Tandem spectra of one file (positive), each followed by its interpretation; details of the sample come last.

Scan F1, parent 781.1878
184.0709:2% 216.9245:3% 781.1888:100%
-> Likely siloxane background ion. A better scan would help confirm this. RT = 10.5 min

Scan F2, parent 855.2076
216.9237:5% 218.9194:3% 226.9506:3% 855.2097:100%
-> Likely siloxane background ion. A better scan would help confirm this. RT = 10.9 min

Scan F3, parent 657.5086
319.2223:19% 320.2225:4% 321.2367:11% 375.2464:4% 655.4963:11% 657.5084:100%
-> Composition C39H70NaO6+; not identified further. A better scan would help confirm this. RT = 11.0 min

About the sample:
Source given for the study: food metagenome
Acquired on: maXis
Material: ground meat
Strain: Kroger brand
Method: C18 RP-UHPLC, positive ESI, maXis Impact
Extract: ethanol-water (19:1)
Project: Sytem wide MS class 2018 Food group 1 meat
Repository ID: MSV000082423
